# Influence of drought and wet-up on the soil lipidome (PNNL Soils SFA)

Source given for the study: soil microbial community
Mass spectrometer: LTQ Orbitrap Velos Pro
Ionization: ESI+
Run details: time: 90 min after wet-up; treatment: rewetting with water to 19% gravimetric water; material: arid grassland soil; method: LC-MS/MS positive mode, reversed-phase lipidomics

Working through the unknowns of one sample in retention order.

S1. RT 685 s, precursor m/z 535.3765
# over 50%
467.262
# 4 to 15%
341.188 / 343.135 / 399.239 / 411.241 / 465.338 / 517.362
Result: Tentative composition C35H51O4+. A better scan would help confirm this. Much of the strong signal is not assigned to this ion.

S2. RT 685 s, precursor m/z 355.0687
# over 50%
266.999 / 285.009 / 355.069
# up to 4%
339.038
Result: Reads as siloxane background ion.

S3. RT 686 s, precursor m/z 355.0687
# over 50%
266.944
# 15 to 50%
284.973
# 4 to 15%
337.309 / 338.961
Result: Reads as siloxane background ion. A better scan would help confirm this.

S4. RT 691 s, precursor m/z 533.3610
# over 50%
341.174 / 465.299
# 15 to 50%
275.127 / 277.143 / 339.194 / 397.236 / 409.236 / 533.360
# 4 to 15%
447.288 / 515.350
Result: Fragments: 465.299 C30H41O4+, 409.236 C26H33O4+, 397.236 C25H33O4+, 341.174 C21H25O4+, 339.194 C22H27O3+, 277.143 C16H21O4+. Tentative composition C35H49O4+.

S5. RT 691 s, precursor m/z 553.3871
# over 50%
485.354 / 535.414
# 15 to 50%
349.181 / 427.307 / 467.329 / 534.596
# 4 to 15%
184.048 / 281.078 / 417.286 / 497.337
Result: The ion is C35H53O5+. A better scan would help confirm this. Much of the strong signal is not assigned to this ion.

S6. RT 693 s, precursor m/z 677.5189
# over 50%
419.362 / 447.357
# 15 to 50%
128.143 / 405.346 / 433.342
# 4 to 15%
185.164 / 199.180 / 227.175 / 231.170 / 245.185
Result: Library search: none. Candidate ion formulas, none certain: C36H74N2O7P+ (score 0.19, explains 93%); C38H69N4O6+ (score 0.14, explains 93%). Fragments with one fitting formula: 128.143 C8H18N+.

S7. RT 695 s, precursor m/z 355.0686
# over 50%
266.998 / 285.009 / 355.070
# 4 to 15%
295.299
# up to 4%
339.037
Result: Reads as siloxane background ion.

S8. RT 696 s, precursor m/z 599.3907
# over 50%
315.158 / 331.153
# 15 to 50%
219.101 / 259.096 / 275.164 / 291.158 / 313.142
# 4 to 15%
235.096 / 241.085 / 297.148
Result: Tentative composition C36H55O7+. Another ion of the same compound would help confirm this.

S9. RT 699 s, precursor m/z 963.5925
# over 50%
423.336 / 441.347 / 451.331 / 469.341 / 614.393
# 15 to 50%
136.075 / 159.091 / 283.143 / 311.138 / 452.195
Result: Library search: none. No confident formula. Fragments with one fitting formula: 159.091 C10H11N2+, 136.075 C8H10NO+. Possible markers: 159.091 (tryptophan immonium), 136.075 (tyrosine immonium).

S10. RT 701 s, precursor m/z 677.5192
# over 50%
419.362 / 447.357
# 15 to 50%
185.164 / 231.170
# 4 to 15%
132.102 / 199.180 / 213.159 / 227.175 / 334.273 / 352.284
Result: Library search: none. Candidate ion formulas, none certain: C36H74N2O7P+ (score 0.24, explains 96%); C38H69N4O6+ (score 0.12, explains 98%). Fragments with one fitting formula: 132.102 C6H14NO2+.

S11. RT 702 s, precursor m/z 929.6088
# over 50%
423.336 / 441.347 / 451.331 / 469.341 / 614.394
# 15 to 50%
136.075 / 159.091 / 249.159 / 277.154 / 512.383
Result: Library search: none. No confident formula. Fragments with one fitting formula: 159.091 C10H11N2+, 136.075 C8H10NO+. Possible markers: 159.091 (tryptophan immonium), 136.075 (tyrosine immonium).

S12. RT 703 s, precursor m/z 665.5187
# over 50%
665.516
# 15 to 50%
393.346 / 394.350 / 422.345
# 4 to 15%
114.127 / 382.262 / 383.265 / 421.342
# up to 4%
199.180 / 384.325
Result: C37H69N4O6+; most likely C37H68N4O6 as [M+H]+. No structure assigned. Likely class: Peptidomimetics. A better scan would help confirm this.

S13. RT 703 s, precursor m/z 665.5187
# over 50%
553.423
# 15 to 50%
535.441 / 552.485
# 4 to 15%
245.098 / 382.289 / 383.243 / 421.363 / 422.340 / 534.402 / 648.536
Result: C37H69N4O6+; most likely C37H68N4O6 as [M+H]+. No structure assigned. Likely class: Peptidomimetics. A better scan would help confirm this.

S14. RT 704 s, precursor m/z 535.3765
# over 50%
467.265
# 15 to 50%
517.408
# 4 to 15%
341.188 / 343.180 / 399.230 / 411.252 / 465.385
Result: Tentative composition C35H51O4+. A better scan would help confirm this. Much of the strong signal is not assigned to this ion.

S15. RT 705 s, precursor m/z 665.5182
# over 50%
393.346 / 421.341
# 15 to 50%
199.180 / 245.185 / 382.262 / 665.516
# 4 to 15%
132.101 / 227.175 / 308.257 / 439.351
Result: Main product ions: 421.341 C25H45N2O3+, 393.346 C24H45N2O2+. C37H69N4O6+; most likely C37H68N4O6 as [M+H]+. No structure assigned. Likely class: Peptidomimetics.

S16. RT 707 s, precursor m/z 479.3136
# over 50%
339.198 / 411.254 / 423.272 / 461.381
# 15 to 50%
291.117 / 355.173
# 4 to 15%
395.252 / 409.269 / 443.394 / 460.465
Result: Tentative composition C31H43O4+. A better scan would help confirm this.

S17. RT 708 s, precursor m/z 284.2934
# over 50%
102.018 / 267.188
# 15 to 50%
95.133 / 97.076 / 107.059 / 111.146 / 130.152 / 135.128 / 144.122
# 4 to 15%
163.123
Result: Tentative composition C18H38NO+.

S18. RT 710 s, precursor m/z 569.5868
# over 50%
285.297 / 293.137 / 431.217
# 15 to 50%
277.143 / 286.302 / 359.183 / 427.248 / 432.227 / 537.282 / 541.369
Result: Possibly a dimer of the ion at 285.297. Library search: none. No confident formula.

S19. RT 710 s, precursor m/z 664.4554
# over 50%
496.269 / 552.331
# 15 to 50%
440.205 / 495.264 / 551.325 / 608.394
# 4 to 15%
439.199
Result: Tentative composition C42H64O4P+. What was isolated is the M+1 isotope of that ion.

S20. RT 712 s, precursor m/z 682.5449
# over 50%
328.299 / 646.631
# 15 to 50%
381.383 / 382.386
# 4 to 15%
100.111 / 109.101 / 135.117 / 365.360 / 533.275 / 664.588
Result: Tentative composition C37H72N5O6+. Another ion of the same compound would help confirm this.

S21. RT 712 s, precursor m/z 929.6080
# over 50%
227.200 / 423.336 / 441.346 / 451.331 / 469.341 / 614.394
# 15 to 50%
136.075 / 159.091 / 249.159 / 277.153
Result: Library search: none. No confident formula. Fragments with one fitting formula: 159.091 C10H11N2+, 136.075 C8H10NO+. Possible markers: 159.091 (tryptophan immonium), 136.075 (tyrosine immonium).

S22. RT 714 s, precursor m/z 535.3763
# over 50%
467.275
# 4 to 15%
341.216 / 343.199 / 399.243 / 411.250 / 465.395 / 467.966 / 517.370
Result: Tentative composition C35H51O4+. A better scan would help confirm this. Much of the strong signal is not assigned to this ion.

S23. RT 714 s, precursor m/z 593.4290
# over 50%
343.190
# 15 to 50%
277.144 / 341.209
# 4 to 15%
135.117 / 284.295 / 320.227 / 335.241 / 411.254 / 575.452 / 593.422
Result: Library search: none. No confident formula. Fragments with one fitting formula: 135.117 C10H15+.

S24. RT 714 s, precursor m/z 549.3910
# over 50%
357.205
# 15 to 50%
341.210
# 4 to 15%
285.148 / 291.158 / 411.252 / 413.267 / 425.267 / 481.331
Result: Tentative composition C36H53O4+. Likely class: Prenol lipids.

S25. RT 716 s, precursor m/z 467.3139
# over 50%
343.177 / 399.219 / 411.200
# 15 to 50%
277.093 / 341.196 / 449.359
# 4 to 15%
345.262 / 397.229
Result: Tentative composition C30H43O4+. A better scan would help confirm this. Much of the strong signal is not assigned to this ion.

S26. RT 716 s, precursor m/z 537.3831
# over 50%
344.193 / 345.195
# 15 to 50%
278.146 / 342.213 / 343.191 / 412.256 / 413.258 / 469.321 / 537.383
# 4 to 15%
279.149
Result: Tentative composition C35H51O4+. What was isolated is the M+2 isotope of that ion.

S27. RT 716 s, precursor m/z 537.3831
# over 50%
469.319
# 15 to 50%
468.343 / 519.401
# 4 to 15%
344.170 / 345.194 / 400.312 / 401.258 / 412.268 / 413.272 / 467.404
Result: Tentative composition C35H51O4+. What was isolated is the M+2 isotope of that ion.

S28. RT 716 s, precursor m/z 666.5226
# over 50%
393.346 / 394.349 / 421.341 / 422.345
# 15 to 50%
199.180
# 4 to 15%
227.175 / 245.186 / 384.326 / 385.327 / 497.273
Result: Tentative composition C37H69N4O6+. What was isolated is the M+1 isotope of that ion.

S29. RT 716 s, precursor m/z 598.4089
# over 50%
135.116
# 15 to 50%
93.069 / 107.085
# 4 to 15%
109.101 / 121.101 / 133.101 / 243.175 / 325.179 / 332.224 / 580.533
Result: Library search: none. Candidate ion formulas, none certain: C36H56NO6+ (score 0.54, explains 77%). If C36H56NO6+: fragment formulas: 135.116 C10H15+, 107.085 C8H11+.

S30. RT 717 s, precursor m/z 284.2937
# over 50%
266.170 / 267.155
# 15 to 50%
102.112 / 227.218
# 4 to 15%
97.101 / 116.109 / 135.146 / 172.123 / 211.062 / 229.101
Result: Tentative composition C18H38NO+. Much of the strong signal is not assigned to this ion.

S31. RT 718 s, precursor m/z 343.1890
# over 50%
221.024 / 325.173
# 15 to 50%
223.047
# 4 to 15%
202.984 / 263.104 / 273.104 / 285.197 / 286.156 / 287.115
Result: Tentative composition C21H27O4+. May be an in-source fragment. Much of the strong signal is not assigned to this ion.

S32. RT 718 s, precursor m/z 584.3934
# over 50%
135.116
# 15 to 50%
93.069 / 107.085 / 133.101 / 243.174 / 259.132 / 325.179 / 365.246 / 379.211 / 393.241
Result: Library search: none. No confident formula. Fragments with one fitting formula: 135.116 C10H15+, 107.085 C8H11+, 93.069 C7H9+.

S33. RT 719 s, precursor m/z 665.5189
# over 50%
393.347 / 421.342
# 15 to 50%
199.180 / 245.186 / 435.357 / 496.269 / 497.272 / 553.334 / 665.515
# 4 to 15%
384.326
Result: C37H69N4O6+; most likely C37H68N4O6 as [M+H]+. No structure assigned.

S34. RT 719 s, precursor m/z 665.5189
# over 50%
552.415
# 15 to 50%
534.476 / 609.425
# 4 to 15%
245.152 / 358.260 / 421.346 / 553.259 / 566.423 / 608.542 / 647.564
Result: Tentative composition C37H69N4O6+. A better scan would help confirm this.
